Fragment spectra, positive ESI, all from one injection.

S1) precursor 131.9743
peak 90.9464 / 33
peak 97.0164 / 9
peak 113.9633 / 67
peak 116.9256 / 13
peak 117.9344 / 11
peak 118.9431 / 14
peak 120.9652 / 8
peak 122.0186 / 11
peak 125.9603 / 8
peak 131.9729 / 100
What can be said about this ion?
Likely inorganic or metal-containing ion. Elutes at 895 s.

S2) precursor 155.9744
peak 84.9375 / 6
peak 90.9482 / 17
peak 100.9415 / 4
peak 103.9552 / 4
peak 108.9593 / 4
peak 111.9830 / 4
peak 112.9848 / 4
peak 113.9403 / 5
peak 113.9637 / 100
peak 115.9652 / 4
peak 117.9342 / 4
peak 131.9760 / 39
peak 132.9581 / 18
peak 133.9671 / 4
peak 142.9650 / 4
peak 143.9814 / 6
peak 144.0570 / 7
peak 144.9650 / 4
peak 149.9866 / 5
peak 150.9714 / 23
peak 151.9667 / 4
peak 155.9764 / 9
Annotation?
Likely inorganic or metal-containing ion. Elutes at 897 s.

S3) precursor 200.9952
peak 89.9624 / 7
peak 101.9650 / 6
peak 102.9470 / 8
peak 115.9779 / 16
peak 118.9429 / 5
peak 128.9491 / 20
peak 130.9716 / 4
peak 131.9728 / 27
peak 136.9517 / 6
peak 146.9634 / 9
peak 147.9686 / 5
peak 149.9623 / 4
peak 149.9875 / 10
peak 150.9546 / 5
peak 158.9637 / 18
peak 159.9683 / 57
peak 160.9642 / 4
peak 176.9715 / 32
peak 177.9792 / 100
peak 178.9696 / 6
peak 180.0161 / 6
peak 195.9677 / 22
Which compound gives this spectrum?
Likely inorganic or metal-containing ion. Elutes at 896 s.

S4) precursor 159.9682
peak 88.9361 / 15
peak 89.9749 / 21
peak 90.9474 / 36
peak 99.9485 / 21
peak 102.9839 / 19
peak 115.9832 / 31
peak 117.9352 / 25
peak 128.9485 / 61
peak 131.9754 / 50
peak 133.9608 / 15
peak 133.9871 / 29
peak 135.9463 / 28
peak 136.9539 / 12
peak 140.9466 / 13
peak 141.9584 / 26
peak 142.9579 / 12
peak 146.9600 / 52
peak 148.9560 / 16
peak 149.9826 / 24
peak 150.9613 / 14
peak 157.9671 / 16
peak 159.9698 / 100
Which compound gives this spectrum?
Likely inorganic or metal-containing ion. A better scan would help confirm this. Elutes at 893 s.

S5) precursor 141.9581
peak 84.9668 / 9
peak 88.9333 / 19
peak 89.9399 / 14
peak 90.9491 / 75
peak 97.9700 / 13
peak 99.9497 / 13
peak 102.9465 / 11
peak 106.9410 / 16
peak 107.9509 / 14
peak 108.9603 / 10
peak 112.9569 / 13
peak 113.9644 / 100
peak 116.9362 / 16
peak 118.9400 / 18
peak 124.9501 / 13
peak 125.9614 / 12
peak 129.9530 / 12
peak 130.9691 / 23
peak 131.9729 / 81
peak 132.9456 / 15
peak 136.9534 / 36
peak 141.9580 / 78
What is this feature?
Likely inorganic or metal-containing ion. Elutes at 896 s.

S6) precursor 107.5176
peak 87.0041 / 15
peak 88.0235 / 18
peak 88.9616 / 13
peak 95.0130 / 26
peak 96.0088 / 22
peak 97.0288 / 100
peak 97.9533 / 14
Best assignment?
No confident match or formula. Elutes at 891 s.

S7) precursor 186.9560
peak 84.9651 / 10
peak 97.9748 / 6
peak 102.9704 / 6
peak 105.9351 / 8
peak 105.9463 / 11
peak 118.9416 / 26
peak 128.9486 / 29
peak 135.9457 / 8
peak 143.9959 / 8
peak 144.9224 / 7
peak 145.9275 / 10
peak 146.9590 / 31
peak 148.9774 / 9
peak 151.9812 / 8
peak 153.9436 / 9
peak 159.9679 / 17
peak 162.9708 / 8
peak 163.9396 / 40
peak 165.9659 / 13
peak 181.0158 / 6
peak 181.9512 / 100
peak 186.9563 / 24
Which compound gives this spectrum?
Likely inorganic or metal-containing ion. Elutes at 891 s.

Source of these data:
Instrument: maXis 4G
Study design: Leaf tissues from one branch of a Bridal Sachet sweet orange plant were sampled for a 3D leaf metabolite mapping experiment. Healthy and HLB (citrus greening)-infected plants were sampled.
This injection: run type: blank
Title: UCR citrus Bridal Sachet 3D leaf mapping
